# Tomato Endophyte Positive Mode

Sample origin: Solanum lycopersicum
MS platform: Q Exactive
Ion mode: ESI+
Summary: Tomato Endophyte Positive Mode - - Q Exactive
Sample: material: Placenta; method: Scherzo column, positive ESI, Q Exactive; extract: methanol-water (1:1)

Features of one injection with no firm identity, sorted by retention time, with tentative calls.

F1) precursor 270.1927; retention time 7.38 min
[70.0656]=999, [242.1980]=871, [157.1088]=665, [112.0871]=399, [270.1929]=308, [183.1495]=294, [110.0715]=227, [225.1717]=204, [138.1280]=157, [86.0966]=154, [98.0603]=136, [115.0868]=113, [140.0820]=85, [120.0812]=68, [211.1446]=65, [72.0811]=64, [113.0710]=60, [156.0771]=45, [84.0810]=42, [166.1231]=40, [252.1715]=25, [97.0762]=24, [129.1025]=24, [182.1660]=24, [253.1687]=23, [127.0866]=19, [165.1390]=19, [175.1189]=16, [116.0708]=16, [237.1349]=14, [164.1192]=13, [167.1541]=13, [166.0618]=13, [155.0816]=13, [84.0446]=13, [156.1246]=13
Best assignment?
[M+H]+ of C12H23N5O2; a weak lead is cyclo(L-Leu-Arg), CC(C)CC1NC(=O)C(CCCNC(=N)N)NC1=O or something close to it. Confidence 0.53.
Possible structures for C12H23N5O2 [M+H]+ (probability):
  cyclo(L-Leu-Arg), CC(C)CC1NC(=O)C(CCCNC(=N)N)NC1=O (0.53)
  CCC(C)C1NC(=O)C(CCCNC(=N)N)NC1=O (in silico) (0.05)
  none of these (0.42)
Peaks:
  270.1929 C12H24N5O2+ precursor
  242.1980 C11H24N5O+
  225.1717 C11H21N4O+
  211.1446 C11H19N2O2+
  183.1495 C10H19N2O+
  157.1088 C6H13N4O+
  156.0771 C6H10N3O2+
  140.0820 C6H10N3O+
  138.1280 C9H16N+
  120.0812 C8H10N+
  115.0868 C5H11N2O+
  113.0710 C5H9N2O+
  112.0871 C5H10N3+
  110.0715 C5H8N3+
  98.0603 C5H8NO+
  86.0966 C5H12N+
  84.0810 C5H10N+
  72.0811 C4H10N+
  70.0656 C4H8N+

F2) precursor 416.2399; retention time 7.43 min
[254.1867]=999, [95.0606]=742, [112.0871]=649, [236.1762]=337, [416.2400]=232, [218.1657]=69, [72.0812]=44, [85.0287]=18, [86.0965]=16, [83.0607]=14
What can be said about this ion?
C19H34N3O7+; most likely C19H33N3O7 as [M+H]+. No structure assigned. Confidence 0.80.
Peaks:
  416.2400 C19H34N3O7+ precursor
  254.1867 C13H24N3O2+
  236.1762 C13H22N3O+
  218.1657 C13H20N3+
  112.0871 C5H10N3+
  95.0606 C5H7N2+
  72.0812 C4H10N+

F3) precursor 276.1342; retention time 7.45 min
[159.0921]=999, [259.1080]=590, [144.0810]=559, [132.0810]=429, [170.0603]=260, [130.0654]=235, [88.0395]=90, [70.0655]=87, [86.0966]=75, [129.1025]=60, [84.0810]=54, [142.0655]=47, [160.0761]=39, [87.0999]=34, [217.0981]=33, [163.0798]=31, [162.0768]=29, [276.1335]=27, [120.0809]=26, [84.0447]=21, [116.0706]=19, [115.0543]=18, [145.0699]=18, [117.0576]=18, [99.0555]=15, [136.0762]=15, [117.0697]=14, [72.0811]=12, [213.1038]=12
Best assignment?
Likely tryptophylalanine, CC(NC(=O)C(N)Cc1c[nH]c2ccccc12)C(=O)O or a close isomer (C14H17N3O3, [M+H]+). Likely class: Carboxylic acids and derivatives. Confidence 0.74.
Possible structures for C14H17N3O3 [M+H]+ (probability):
  tryptophylalanine, CC(NC(=O)C(N)Cc1c[nH]c2ccccc12)C(=O)O (0.74)
  none of these (0.26)
Peaks:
  276.1335 C14H18N3O3+ precursor
  259.1080 C14H15N2O3+
  170.0603 C11H8NO+
  159.0921 C10H11N2+
  144.0810 C10H10N+
  142.0655 C10H8N+
  132.0810 C9H10N+
  130.0654 C9H8N+
  129.1025 C6H13N2O+
  88.0395 C3H6NO2+
  86.0966 C5H12N+
  84.0810 C5H10N+
  70.0655 C4H8N+

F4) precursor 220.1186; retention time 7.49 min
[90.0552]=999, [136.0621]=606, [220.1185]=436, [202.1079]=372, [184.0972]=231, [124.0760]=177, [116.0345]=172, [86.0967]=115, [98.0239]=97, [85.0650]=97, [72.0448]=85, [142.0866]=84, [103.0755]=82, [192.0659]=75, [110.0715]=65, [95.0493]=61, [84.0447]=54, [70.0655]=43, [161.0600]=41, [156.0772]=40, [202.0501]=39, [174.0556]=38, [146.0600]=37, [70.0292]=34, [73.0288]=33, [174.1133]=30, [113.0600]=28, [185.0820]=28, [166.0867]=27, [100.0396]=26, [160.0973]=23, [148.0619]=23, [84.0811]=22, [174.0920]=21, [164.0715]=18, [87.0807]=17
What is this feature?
Tentatively pantothenic acid, CC(C)(CO)C(O)C(=O)NCCC(=O)O (C9H17NO5, [M+H]+). Confidence 0.53.
Possible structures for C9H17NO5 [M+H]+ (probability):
  pantothenic acid, CC(C)(CO)C(O)C(=O)NCCC(=O)O (0.53)
  3-[(2,4-dihydroxy-4-methylpentanoyl)amino]propanoic acid, CC(C)(O)CC(O)C(=O)NCCC(=O)O (0.04)
  none of these (0.43)
Peaks:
  220.1185 C9H18NO5+ precursor
  202.1079 C9H16NO4+
  184.0972 C9H14NO3+
  142.0866 C7H12NO2+
  124.0760 C7H10NO+
  116.0345 C4H6NO3+
  103.0755 C5H11O2+
  98.0239 C4H4NO2+
  95.0493 C6H7O+
  90.0552 C3H8NO2+
  86.0967 C5H12N+
  85.0650 C5H9O+
  84.0447 C4H6NO+
  72.0448 C3H6NO+
  70.0655 C4H8N+

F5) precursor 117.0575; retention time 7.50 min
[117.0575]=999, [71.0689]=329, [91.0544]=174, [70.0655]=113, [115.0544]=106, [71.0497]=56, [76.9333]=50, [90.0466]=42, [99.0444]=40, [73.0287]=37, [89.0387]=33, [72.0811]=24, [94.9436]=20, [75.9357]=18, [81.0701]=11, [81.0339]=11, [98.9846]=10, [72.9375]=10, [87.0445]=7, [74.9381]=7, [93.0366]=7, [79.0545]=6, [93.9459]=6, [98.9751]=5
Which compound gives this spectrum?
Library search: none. Formula: undetermined. Neutral losses: HCN to 90.0466. Low-mass fragments fit 89.0387 C7H5+.

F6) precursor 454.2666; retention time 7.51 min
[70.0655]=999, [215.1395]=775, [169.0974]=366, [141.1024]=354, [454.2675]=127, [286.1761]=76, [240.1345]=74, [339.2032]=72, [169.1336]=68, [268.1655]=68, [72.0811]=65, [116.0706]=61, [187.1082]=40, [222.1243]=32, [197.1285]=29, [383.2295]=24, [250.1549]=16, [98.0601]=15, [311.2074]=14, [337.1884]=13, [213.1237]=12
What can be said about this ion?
Likely CC(N)C(=O)N1CCCC1C(=O)NC(C)C(=O)N1CCCC1C(=O)NC(C(=O)O)C(C)C or a close isomer (C21H35N5O6, [M+H]+). Confidence 0.75.
Possible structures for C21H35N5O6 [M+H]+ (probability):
  CC(N)C(=O)N1CCCC1C(=O)NC(C)C(=O)N1CCCC1C(=O)NC(C(=O)O)C(C)C (0.75)
  none of these (0.25)
Peaks:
  454.2675 C21H36N5O6+ precursor
  339.2032 C16H27N4O4+
  286.1761 C13H24N3O4+
  268.1655 C13H22N3O3+
  240.1345 C11H18N3O3+
  215.1395 C10H19N2O3+
  169.1336 C9H17N2O+
  169.0974 C8H13N2O2+
  141.1024 C7H13N2O+
  116.0706 C5H10NO2+
  72.0811 C4H10N+
  70.0655 C4H8N+

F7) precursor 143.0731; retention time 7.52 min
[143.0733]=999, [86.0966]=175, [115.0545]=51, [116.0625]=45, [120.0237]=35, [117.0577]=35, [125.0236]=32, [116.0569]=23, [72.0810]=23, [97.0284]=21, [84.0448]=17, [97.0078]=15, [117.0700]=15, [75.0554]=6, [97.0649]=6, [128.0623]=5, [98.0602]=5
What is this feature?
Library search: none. Formula: undetermined. Neutral losses: HCN to 116.0625. Low-mass fragments fit 115.0545 C9H7+.

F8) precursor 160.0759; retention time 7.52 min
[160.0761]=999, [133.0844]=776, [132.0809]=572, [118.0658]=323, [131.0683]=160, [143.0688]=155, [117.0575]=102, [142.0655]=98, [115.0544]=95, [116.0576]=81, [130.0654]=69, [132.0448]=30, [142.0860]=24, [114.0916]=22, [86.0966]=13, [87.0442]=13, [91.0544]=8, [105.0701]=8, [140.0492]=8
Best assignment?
C10H10NO+; most likely C10H9NO as [M+H]+. No structure assigned. Confidence 0.73.
Peaks:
  160.0761 C10H10NO+ precursor
  142.0655 C10H8N+
  132.0809 C9H10N+
  130.0654 C9H8N+
  118.0658 C8H8N+
  117.0575 C8H7N+•
  115.0544 C9H7+

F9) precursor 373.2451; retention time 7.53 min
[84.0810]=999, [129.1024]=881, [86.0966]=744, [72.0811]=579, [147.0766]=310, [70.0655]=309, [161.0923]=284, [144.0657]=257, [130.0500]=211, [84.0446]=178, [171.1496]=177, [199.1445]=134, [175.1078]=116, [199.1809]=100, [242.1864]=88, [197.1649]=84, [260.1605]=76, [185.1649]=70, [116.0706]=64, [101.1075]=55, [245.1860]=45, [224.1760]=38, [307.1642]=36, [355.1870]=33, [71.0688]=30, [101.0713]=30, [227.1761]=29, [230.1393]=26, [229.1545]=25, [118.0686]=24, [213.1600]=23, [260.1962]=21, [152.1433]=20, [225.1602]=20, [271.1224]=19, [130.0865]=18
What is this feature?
[M+H]+ of C17H32N4O5; a weak lead is Ile-Ile-Gln, CCC(C)C(N)C(=O)NC(C(=O)NC(CCC(N)=O)C(=O)O)C(C)CC or something close to it. Confidence 0.52.
Possible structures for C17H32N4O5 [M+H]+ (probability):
  Ile-Ile-Gln, CCC(C)C(N)C(=O)NC(C(=O)NC(CCC(N)=O)C(=O)O)C(C)CC (0.16)
  Ile-Leu-Gln, CCC(C)C(N)C(=O)NC(CC(C)C)C(=O)NC(CCC(N)=O)C(=O)O (0.05)
  Leu-Ile-Gln, CCC(C)C(NC(=O)C(N)CC(C)C)C(=O)NC(CCC(N)=O)C(=O)O (0.04)
  Leu-Leu-Gln, CC(C)CC(N)C(=O)NC(CC(C)C)C(=O)NC(CCC(N)=O)C(=O)O (0.04)
  none of these (0.71)
Peaks:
  260.1605 C11H22N3O4+
  245.1860 C12H25N2O3+
  242.1864 C12H24N3O2+
  199.1809 C11H23N2O+
  199.1445 C10H19N2O2+
  197.1649 C11H21N2O+
  185.1649 C10H21N2O+
  175.1078 C7H15N2O3+
  171.1496 C9H19N2O+
  161.0923 C6H13N2O3+
  147.0766 C5H11N2O3+
  144.0657 C6H10NO3+
  130.0500 C5H8NO3+
  129.1024 C6H13N2O+
  116.0706 C5H10NO2+
  101.1075 C5H13N2+
  86.0966 C5H12N+
  84.0810 C5H10N+
  84.0446 C4H6NO+
  72.0811 C4H10N+
  70.0655 C4H8N+

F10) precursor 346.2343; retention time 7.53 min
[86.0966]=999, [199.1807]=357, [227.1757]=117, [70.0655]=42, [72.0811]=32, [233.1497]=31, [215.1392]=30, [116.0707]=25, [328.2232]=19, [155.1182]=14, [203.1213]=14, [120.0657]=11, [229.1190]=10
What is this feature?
[M+H]+ of C16H31N3O5; a weak lead is Leu-Leu-Thr, CC(C)CC(N)C(=O)NC(CC(C)C)C(=O)NC(C(=O)O)C(C)O or something close to it. Confidence 0.50.
Peaks:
  227.1757 C12H23N2O2+
  199.1807 C11H23N2O+
  86.0966 C5H12N+
  70.0655 C4H8N+

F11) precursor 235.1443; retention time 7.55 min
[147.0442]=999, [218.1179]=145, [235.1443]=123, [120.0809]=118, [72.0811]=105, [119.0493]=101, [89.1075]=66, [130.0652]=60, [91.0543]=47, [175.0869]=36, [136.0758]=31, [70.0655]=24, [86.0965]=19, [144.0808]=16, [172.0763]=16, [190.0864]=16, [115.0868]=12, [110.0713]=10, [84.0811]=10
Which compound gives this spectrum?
Likely Coumaroyl putrescin, NCCCCNC(=O)C=Cc1ccc(O)cc1 or a close isomer (C13H18N2O2, [M+H]+). Confidence 0.82.
Possible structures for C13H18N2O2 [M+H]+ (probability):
  Coumaroyl putrescin, NCCCCNC(=O)C=Cc1ccc(O)cc1 (0.44)
  none of these (0.56)
Peaks:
  235.1443 C13H19N2O2+ precursor
  218.1179 C13H16NO2+
  147.0442 C9H7O2+
  130.0652 C9H8N+
  120.0809 C8H10N+
  119.0493 C8H7O+
  91.0543 C7H7+
  89.1075 C4H13N2+
  72.0811 C4H10N+

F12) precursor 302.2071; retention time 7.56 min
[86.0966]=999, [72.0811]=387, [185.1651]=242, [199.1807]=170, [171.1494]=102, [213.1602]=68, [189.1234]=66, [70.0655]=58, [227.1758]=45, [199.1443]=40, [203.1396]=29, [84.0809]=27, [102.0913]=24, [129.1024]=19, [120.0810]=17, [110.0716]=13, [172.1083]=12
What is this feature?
[M+H]+ of C14H27N3O4; a weak lead is Ile-Val-Ala, CCC(C)C(N)C(=O)NC(C(=O)NC(C)C(=O)O)C(C)C or something close to it. Confidence 0.51.
Possible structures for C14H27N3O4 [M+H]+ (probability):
  Ile-Val-Ala, CCC(C)C(N)C(=O)NC(C(=O)NC(C)C(=O)O)C(C)C (0.14)
  Val-Ile-Ala, CCC(C)C(NC(=O)C(N)C(C)C)C(=O)NC(C)C(=O)O (0.04)
  Leu-Val-Ala, CC(C)CC(N)C(=O)NC(C(=O)NC(C)C(=O)O)C(C)C (0.03)
  none of these (0.79)
Peaks:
  227.1758 C12H23N2O2+
  213.1602 C11H21N2O2+
  199.1807 C11H23N2O+
  189.1234 C8H17N2O3+
  185.1651 C10H21N2O+
  171.1494 C9H19N2O+
  86.0966 C5H12N+
  72.0811 C4H10N+
  70.0655 C4H8N+

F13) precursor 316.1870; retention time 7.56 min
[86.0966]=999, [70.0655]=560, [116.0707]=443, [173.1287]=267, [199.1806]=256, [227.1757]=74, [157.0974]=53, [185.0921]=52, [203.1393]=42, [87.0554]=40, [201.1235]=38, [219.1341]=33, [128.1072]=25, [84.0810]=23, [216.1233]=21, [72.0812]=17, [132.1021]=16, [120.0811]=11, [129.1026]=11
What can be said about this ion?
[M+H]+ of C14H25N3O5; a weak lead is Ser-Leu-Pro, CC(C)CC(NC(=O)C(N)CO)C(=O)N1CCCC1C(=O)O or something close to it. Confidence 0.52.
Possible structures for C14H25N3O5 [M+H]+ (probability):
  Ser-Ile-Pro, CCC(C)C(NC(=O)C(N)CO)C(=O)N1CCCC1C(=O)O (0.17)
  Ser-Leu-Pro, CC(C)CC(NC(=O)C(N)CO)C(=O)N1CCCC1C(=O)O (0.05)
  Ile-Ser-Pro, CCC(C)C(N)C(=O)NC(CO)C(=O)N1CCCC1C(=O)O (0.05)
  none of these (0.73)
Peaks:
  227.1757 C12H23N2O2+
  203.1393 C9H19N2O3+
  199.1806 C11H23N2O+
  185.0921 C8H13N2O3+
  173.1287 C8H17N2O2+
  157.0974 C7H13N2O2+
  116.0707 C5H10NO2+
  87.0554 C3H7N2O+
  86.0966 C5H12N+
  70.0655 C4H8N+

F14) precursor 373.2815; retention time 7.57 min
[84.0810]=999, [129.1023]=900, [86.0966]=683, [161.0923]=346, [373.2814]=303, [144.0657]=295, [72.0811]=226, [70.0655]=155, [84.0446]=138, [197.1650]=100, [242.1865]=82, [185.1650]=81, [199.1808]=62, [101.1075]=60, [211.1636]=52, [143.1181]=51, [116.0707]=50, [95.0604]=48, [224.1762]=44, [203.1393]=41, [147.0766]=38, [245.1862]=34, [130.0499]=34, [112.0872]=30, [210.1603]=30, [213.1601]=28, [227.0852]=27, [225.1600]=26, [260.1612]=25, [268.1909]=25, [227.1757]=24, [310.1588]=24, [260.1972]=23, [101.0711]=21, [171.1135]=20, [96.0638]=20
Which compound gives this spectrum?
[M+H]+ of C18H36N4O4; a weak lead is Leu-Lys-Leu, CC(C)CC(N)C(=O)NC(CCCCN)C(=O)NC(CC(C)C)C(=O)O or something close to it. Confidence 0.51.
Peaks:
  373.2814 C18H37N4O4+ precursor
  242.1865 C12H24N3O2+
  224.1762 C12H22N3O+
  203.1393 C9H19N2O3+
  199.1808 C11H23N2O+
  197.1650 C11H21N2O+
  185.1650 C10H21N2O+
  161.0923 C6H13N2O3+
  144.0657 C6H10NO3+
  143.1181 C7H15N2O+
  129.1023 C6H13N2O+
  116.0707 C5H10NO2+
  101.1075 C5H13N2+
  95.0604 C5H7N2+
  86.0966 C5H12N+
  84.0810 C5H10N+
  84.0446 C4H6NO+
  72.0811 C4H10N+
  70.0655 C4H8N+

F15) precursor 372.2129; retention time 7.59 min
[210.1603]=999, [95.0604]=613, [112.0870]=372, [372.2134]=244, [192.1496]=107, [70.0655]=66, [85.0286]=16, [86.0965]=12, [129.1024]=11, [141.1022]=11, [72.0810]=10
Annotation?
C17H30N3O6+; most likely C17H29N3O6 as [M+H]+. No structure assigned. Confidence 0.80.
Possible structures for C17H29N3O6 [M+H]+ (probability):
  CCCCCC(=O)NCCc1cncn1C1OC(CO)C(O)C(O)C1O (in silico) (0.13)
  none of these (0.87)
Peaks:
  372.2134 C17H30N3O6+ precursor
  210.1603 C11H20N3O+
  192.1496 C11H18N3+
  112.0870 C5H10N3+
  95.0604 C5H7N2+
  70.0655 C4H8N+

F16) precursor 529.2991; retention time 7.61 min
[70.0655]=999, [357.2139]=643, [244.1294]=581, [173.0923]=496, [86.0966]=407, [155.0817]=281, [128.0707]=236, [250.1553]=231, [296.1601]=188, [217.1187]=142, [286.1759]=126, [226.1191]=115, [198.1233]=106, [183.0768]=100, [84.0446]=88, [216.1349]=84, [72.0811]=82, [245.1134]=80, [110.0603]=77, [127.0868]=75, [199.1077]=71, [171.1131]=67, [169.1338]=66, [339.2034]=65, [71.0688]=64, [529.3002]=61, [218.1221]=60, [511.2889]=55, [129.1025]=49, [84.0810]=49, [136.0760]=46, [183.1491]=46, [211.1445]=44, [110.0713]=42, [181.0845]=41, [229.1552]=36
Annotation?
Best ion formula, uncertain: C23H41N6O8+. This ion alone may not settle the call. Confidence 0.78.
Peaks:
  529.3002 C23H41N6O8+ precursor
  511.2889 C23H39N6O7+
  357.2139 C16H29N4O5+
  296.1601 C14H22N3O4+
  286.1759 C13H24N3O4+
  250.1553 C13H20N3O2+
  245.1134 C10H17N2O5+
  244.1294 C10H18N3O4+
  226.1191 C10H16N3O3+
  217.1187 C9H17N2O4+
  216.1349 C9H18N3O3+
  211.1445 C11H19N2O2+
  199.1077 C9H15N2O3+
  198.1233 C9H16N3O2+
  183.1491 C10H19N2O+
  183.0768 C8H11N2O3+
  173.0923 C7H13N2O3+
  171.1131 C8H15N2O2+
  169.1338 C9H17N2O+
  155.0817 C7H11N2O2+
  136.0760 C8H10NO+
  129.1025 C6H13N2O+
  128.0707 C6H10NO2+
  127.0868 C6H11N2O+
  110.0713 C5H8N3+
  110.0603 C6H8NO+
  86.0966 C5H12N+
  84.0810 C5H10N+
  84.0446 C4H6NO+
  72.0811 C4H10N+
  70.0655 C4H8N+
